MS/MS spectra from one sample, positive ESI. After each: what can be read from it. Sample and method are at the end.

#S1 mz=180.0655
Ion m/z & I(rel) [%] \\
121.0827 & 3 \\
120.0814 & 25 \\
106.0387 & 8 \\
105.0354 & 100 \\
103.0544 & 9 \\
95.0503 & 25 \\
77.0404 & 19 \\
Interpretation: Likely Hippuric acid, O=C(O)CNC(=O)c1ccccc1 (C9H9NO3, [M+H]+). Much of the strong signal is not assigned to this ion. Retention 179 s.

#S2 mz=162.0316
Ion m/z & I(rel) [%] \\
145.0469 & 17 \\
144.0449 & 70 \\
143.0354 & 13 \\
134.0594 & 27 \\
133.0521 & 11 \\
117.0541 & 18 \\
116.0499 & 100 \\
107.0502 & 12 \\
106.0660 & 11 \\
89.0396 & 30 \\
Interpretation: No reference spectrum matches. No formula scored well. Retention 181 s.

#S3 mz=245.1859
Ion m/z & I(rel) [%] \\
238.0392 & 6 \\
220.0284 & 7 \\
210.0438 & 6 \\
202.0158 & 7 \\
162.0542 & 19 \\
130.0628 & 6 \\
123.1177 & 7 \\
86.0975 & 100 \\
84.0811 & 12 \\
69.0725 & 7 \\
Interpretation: [M+H]+ of C12H24N2O3; a weak lead is H-Leu-Ile-OH, CCC(C)C(NC(=O)C(N)CC(C)C)C(=O)O or something close to it. Class: Carboxylic acids and derivatives. Estimated probability 0.57. Retention 184 s.
Assigned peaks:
- 84.0811: C5H10N+
- 86.0975: C5H12N+
- 123.1177: C9H15+
Candidates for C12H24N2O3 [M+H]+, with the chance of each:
- Isoleucylisoleucine, CCC(C)C(N)C(=O)NC(C(=O)O)C(C)CC, p=11%
- H-Leu-Ile-OH, CCC(C)C(NC(=O)C(N)CC(C)C)C(=O)O, p=4%
- something else, p=85%

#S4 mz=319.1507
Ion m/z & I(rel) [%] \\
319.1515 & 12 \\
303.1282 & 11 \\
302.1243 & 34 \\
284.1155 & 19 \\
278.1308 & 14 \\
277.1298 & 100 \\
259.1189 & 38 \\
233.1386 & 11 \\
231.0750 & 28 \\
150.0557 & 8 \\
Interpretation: Best ion formula, uncertain: C14H19N6O3+. This scan alone may not settle the call. Estimated probability 0.75. Retention 184 s.
Assigned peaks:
- 150.0557: C8H8NO2+
- 231.0750: C10H9N5O2+•
- 259.1189: C13H15N4O2+ (CH4N2O lost)
- 277.1298: C13H17N4O3+ (CH2N2 lost)
- 284.1155: C14H14N5O2+ (H2O + NH3 lost)
- 302.1243: C14H16N5O3+ (NH3 lost)
- 319.1515: C14H19N6O3+ precursor

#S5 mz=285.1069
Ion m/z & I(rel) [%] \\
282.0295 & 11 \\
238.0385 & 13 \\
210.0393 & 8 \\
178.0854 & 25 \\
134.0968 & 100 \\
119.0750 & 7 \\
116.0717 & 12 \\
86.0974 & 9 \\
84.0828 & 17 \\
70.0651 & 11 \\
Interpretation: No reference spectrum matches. No formula scored well. Fragments with one fitting formula: 134.0968 C9H12N+, 70.0651 C4H8N+. Retention 184 s.

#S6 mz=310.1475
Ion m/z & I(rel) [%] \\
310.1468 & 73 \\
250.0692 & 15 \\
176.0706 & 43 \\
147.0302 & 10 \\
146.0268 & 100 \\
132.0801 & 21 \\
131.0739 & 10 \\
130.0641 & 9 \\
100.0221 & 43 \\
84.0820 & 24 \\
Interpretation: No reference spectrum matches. Formula candidates: C16H24NO3S+, score 0.24. Retention 189 s.

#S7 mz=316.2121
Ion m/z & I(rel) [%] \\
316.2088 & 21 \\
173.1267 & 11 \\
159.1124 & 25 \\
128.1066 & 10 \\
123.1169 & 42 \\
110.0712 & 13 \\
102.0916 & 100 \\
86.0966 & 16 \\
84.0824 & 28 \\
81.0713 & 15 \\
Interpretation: Ion C16H30NO5+, likely [M+H]+ of C16H29NO5; structure open. This scan alone may not settle the call. Estimated probability 0.85. Retention 190 s.
Assigned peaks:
- 86.0966: C5H12N+
- 102.0916: C5H12NO+
- 123.1169: C9H15+
- 128.1066: C7H14NO+
- 316.2088: C16H30NO5+ precursor
Candidates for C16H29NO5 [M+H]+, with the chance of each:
- COC(=O)CCC(=O)OCCN1C(C)(C)CC(O)CC1(C)C, p=9%
- CC1(C)CC(OC(=O)CCCC(=O)O)CC(C)(C)N1CCO (in silico), p=3%
- something else, p=88%

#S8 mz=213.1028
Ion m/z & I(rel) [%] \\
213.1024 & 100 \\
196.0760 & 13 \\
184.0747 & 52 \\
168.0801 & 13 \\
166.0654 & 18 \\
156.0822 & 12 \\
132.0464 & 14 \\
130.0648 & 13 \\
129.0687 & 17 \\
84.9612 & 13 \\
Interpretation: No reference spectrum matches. No formula scored well. Mass differences fit NH3 to 196.0760. Fragments with one fitting formula: 130.0648 C9H8N+. Often a marker: 130.0648 (indole methylene); isomers are possible. Retention 191 s.

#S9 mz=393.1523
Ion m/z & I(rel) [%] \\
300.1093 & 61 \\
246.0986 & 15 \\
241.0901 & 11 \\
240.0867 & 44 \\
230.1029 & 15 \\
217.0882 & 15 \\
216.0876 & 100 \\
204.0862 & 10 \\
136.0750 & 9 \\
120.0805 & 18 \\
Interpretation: [M+H]+ of C16H20N6O6; best candidate, uncertain: COC(=O)NC(C(=O)OC)C(O)Cc1c(C)nc2n(C)c3nc[nH]c3c(=O)n12. Estimated probability 0.53. Retention 197 s.
Assigned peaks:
- 120.0805: C8H10N+
- 204.0862: C8H14NO5+
- 230.1029: C10H16NO5+
- 240.0867: C11H14NO5+
- 300.1093: C14H14N5O3+ (C2H7NO3 lost)
Candidates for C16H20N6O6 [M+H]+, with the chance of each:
- COC(=O)NC(C(=O)OC)C(O)Cc1c(C)nc2n(C)c3nc[nH]c3c(=O)n12, p=53%
- something else, p=47%

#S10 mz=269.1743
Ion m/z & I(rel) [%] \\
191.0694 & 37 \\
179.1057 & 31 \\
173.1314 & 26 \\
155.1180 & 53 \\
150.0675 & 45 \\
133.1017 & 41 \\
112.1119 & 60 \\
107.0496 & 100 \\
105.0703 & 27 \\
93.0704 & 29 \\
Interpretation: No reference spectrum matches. No formula scored well. Fragments with one fitting formula: 133.1017 C10H13+, 112.1119 C7H14N+, 107.0496 C7H7O+, 105.0703 C8H9+, 93.0704 C7H9+. Retention 200 s.

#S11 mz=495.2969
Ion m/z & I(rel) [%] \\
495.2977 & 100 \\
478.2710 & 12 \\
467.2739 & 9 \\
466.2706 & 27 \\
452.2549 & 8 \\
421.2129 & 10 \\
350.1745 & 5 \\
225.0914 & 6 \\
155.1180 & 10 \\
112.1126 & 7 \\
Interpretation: Ion C28H39N4O4+, likely [M+H]+ of C28H38N4O4; structure open. Class: Macrolactams. Estimated probability 0.77. Retention 200 s.
Assigned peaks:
- 112.1126: C7H14N+
- 155.1180: C8H15N2O+
- 225.0914: C15H13O2+
- 421.2129: C25H29N2O4+ (C3H10N2 lost)
- 452.2549: C26H34N3O4+ (C2H5N lost)
- 466.2706: C27H36N3O4+ (CH3N lost)
- 478.2710: C28H36N3O4+ (NH3 lost)
- 495.2977: C28H39N4O4+ precursor
Candidates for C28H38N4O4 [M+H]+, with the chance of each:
- O=C1CC2NCCCNCCCCN(CCCN1)C(=O)CCc1ccc(O)c(c1)Oc1ccc2cc1 (in silico), p=17%
- something else, p=83%

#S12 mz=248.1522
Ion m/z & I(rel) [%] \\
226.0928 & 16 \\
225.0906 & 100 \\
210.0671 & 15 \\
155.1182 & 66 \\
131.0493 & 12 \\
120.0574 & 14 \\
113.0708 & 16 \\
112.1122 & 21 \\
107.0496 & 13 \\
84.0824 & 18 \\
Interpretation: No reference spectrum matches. No formula scored well. Fragments with one fitting formula: 155.1182 C8H15N2O+, 113.0708 C5H9N2O+, 112.1122 C7H14N+. Retention 201 s.

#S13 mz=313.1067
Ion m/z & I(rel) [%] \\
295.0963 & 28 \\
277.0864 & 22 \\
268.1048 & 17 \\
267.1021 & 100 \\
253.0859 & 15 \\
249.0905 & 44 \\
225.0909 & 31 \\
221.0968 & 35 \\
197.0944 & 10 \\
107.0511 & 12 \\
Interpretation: Ion C18H17O5+, likely [M+H]+ of C18H16O5; structure open. Estimated probability 0.89. Retention 244 s.
Assigned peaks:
- 221.0968: C16H13O+ (C2H4O4 lost)
- 225.0909: C15H13O2+ (C3H4O3 lost)
- 249.0905: C17H13O2+ (CH2O2 + H2O lost)
- 253.0859: C16H13O3+ (C2H4O2 lost)
- 267.1021: C17H15O3+ (CH2O2 lost)
- 277.0864: C18H13O3+ (2 H2O lost)
- 295.0963: C18H15O4+ (H2O lost)

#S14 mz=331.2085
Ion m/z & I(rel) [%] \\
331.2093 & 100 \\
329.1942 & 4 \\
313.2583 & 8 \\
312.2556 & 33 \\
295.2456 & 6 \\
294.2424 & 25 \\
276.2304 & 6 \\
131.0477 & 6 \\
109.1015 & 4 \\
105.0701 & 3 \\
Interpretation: Best ion formula, uncertain: C13H27N6O4+. The call may need more than this one scan. Retention 252 s.

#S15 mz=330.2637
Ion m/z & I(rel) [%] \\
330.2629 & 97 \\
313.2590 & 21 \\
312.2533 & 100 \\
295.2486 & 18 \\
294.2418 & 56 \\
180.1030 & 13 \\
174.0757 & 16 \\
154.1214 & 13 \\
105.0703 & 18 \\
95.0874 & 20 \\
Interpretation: Ion formula C18H36NO4+; adduct and structure open. Retention 253 s.

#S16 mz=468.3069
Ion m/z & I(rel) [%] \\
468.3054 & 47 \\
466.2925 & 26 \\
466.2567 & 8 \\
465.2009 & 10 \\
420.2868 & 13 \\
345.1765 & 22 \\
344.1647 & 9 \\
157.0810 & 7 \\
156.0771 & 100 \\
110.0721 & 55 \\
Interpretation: Best ion formula, uncertain: C24H42N3O6+. This scan alone may not settle the call. Estimated probability 0.82. Retention 258 s.
Assigned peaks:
- 110.0721: C5H8N3+
- 156.0771: C6H10N3O2+
- 420.2868: C23H38N3O4+ (CH4O2 lost)
- 468.3054: C24H42N3O6+ precursor

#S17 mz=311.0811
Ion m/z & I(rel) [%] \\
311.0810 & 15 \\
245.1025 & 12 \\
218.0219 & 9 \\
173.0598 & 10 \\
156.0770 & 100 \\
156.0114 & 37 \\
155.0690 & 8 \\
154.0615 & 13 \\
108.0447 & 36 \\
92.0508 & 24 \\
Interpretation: Likely Sulfadimethoxine, COc1cc(NS(=O)(=O)c2ccc(N)cc2)nc(OC)n1 (C12H14N4O4S, [M+H]+). Class: Benzene and substituted derivatives. Estimated probability 0.79. Retention 259 s.
Assigned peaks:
- 108.0447: C6H6NO+
- 154.0615: C6H8N3O2+ (*Nc1cc(OC)nc(OC)n1)
- 156.0114: C6H6NO2S+ (*S(=O)(=O)c1ccc(N)cc1)
- 156.0770: C6H10N3O2+ (*Nc1cc(OC)nc(OC)n1)
- 311.0810: C12H15N4O4S+ precursor
Candidates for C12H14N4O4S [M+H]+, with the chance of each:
- Sulfadimethoxine, COc1cc(NS(=O)(=O)c2ccc(N)cc2)nc(OC)n1, p=79%
- sulphamoprine, COc1cc(OC)nc(NS(=O)(=O)c2ccc(N)cc2)n1, p=9%
- Sulfadoxine, COc1ncnc(NS(=O)(=O)c2ccc(N)cc2)c1OC, p=5%
- something else, p=7%

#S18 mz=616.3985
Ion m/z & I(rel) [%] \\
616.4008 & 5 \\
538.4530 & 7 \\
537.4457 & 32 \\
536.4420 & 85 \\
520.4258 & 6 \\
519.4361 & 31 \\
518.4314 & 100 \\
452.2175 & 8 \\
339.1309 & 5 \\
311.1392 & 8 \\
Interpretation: Ion C31H58N3O7S+, likely [M+H]+ of C31H57N3O7S; structure open. Class: Steroids and steroid derivatives. Estimated probability 0.77. Retention 263 s.
Assigned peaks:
- 311.1392: C18H19N2O3+
- 518.4314: C31H56N3O3+ (H2O4S lost)
- 536.4420: C31H58N3O4+ (SO3 lost)
- 616.4008: C31H58N3O7S+ precursor
Candidates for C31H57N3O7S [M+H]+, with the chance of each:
- CC(CCC(=O)NCCCCNCCCN)C1CCC2C3C(O)CC4CC(OS(=O)(=O)O)CCC4(C)C3CC(O)C12C (in silico), p=11%
- CC(CCC(=O)NCCCNCCCCN)C1CCC2C3C(O)CC4CC(OS(=O)(=O)O)CCC4(C)C3CC(O)C12C (in silico), p=5%
- CC(CCC(=O)NCCCCNCCCN)C1CCC2C3C(OS(=O)(=O)O)CC4CC(O)CCC4(C)C3CC(O)C12C (in silico), p=5%
- something else, p=79%

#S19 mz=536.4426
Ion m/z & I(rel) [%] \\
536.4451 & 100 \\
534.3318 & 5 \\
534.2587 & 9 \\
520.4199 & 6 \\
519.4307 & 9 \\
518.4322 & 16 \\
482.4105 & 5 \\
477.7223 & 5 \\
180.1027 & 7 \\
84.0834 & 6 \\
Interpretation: Best ion formula, uncertain: C31H58N3O4+. Retention 266 s.

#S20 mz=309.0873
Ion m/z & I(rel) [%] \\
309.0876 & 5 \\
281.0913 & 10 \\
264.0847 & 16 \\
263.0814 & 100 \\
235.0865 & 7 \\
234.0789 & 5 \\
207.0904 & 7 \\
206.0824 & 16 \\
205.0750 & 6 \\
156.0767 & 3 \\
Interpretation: Likely Flazin, O=C(O)c1cc2c([nH]c3ccccc32)c(-c2ccc(CO)o2)n1 (C17H12N2O4, [M+H]+). Class: Harmala alkaloids. Estimated probability 0.81. Retention 267 s.
Assigned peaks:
- 235.0865: C15H11N2O+ (C2H2O3 lost)
- 263.0814: C16H11N2O2+ (CH2O2 lost)
- 281.0913: C16H13N2O3+ (CO lost)
- 309.0876: C17H13N2O4+ precursor
Candidates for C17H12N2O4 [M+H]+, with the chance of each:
- Flazin, O=C(O)c1cc2c([nH]c3ccccc32)c(-c2ccc(CO)o2)n1, p=81%
- something else, p=19%

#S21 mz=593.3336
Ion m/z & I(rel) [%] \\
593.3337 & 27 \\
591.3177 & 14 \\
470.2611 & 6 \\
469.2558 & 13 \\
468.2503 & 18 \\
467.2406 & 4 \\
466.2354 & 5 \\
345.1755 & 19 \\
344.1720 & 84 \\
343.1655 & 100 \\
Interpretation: Ion C33H45N4O6+, likely [M+H]+ of C33H44N4O6; structure open. Class: Tetrapyrroles and derivatives. Estimated probability 0.88. Retention 270 s.
Assigned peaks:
- 343.1655: C19H23N2O4+
- 466.2354: C26H32N3O5+
- 468.2503: C26H34N3O5+
- 469.2558: C26H35N3O5+•
- 593.3337: C33H45N4O6+ precursor
Candidates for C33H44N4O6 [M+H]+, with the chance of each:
- CCC1=C(C)C(=O)NC1CC1=NC(=Cc2[nH]c(CC3NC(=O)C(CC)C3C)c(C)c2CCC(=O)O)C(CCC(=O)O)=C1C (in silico), p=12%
- CCC=C(C)C(Cc1[nH]c(C=C2N=C(CC3NC(=O)C(C)=C3CC)C(C)=C2CCC(=O)O)c(CCC(=O)O)c1C)NC=O, p=4%
- something else, p=84%

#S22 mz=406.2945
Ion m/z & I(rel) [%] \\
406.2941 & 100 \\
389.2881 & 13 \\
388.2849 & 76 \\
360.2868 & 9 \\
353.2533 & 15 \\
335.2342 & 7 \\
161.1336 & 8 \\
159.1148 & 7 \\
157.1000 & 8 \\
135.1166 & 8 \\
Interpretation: Ion formula C24H40NO4+; adduct and structure open. This scan alone may not settle the call. Estimated probability 0.96. Retention 271 s.
Assigned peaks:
- 135.1166: C10H15+
- 161.1336: C12H17+
- 388.2849: C24H38NO3+ (H2O lost)
- 406.2941: C24H40NO4+ precursor

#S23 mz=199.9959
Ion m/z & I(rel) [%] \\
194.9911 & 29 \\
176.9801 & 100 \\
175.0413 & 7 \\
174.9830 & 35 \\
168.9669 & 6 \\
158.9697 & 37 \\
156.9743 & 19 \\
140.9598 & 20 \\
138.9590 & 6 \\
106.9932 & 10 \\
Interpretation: Reads as inorganic or metal-containing ion. Estimated probability 0.80. Retention 279 s.

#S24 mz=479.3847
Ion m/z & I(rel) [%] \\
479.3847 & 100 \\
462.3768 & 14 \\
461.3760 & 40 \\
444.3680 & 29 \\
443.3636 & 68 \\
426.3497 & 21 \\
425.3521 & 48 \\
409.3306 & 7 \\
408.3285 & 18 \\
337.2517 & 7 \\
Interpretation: Likely Putrescine-CA, CC(CCC(=O)NCCCCN)C1CCC2C3C(O)CC4CC(O)CCC4(C)C3CC(O)C12C or a close isomer (C28H50N2O4, [M+H]+). Class: Steroids and steroid derivatives. Estimated probability 0.90. Retention 282 s.
Assigned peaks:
- 408.3285: C28H42NO+ (H9NO3 lost)
- 425.3521: C28H45N2O+ (3 H2O lost)
- 443.3636: C28H47N2O2+ (2 H2O lost)
- 461.3760: C28H49N2O3+ (H2O lost)
- 479.3847: C28H51N2O4+ precursor
Candidates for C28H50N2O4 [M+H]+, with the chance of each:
- Putrescine-CA, CC(CCC(=O)NCCCCN)C1CCC2C3C(O)CC4CC(O)CCC4(C)C3CC(O)C12C, p=48%
- CC(CCC(=O)NCCCCN)C1CCC2C3C(O)C(O)C4CC(O)CCC4(C)C3CCC12C (in silico), p=3%
- something else, p=49%

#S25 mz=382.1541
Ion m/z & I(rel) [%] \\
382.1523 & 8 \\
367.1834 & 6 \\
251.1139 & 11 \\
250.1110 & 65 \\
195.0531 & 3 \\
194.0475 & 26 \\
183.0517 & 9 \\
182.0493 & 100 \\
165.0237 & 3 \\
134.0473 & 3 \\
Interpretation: Likely CSc1nc(NCC=C(C)C)c2ncn(C3OC(CO)C(O)C3O)c2n1 (C16H23N5O4S, [M+H]+). Class: Purine nucleosides. Estimated probability 0.77. Retention 295 s.
Assigned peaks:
- 250.1110: C10H20NO4S+
- 382.1523: C16H24N5O4S+ precursor
Candidates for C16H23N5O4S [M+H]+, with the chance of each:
- CSc1nc(NCC=C(C)C)c2ncn(C3OC(CO)C(O)C3O)c2n1, p=77%
- something else, p=23%

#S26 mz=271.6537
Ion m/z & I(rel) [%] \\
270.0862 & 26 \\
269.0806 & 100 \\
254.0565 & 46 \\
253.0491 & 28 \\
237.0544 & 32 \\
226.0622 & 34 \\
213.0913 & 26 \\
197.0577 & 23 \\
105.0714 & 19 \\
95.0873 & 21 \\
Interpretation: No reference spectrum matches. No formula scored well. Retention 308 s.

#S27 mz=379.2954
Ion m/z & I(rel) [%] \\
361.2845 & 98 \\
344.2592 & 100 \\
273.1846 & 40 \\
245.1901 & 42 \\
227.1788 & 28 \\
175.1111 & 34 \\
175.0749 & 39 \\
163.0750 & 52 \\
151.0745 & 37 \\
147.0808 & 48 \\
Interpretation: Best ion formula, uncertain: C22H39N2O3+. Estimated probability 0.54. Retention 311 s.
Assigned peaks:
- 147.0808: C10H11O+
- 163.0750: C10H11O2+
- 175.0749: C11H11O2+
- 175.1111: C12H15O+
- 245.1901: C17H25O+
- 344.2592: C22H34NO2+ (H2O + NH3 lost)
- 361.2845: C22H37N2O2+ (H2O lost)

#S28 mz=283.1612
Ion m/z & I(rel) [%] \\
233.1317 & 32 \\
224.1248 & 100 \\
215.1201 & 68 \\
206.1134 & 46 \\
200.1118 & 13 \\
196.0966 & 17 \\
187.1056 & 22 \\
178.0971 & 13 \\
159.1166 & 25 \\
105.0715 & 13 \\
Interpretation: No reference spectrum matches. No formula scored well. Retention 312 s.

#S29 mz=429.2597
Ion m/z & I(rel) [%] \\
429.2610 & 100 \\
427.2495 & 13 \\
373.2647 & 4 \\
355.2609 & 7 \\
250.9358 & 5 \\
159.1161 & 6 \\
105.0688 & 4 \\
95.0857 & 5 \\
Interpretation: Best ion formula, uncertain: C24H38NaO5+. This scan alone may not settle the call. Retention 315 s.

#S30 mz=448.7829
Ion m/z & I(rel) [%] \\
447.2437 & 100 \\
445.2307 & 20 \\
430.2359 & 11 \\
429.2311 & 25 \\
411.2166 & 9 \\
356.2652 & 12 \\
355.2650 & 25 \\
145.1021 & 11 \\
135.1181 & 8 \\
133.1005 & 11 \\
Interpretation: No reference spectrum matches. No formula scored well. Fragments with one fitting formula: 145.1021 C11H13+. Retention 318 s.

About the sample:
Species: Mus musculus
MS platform: maXis
Preparation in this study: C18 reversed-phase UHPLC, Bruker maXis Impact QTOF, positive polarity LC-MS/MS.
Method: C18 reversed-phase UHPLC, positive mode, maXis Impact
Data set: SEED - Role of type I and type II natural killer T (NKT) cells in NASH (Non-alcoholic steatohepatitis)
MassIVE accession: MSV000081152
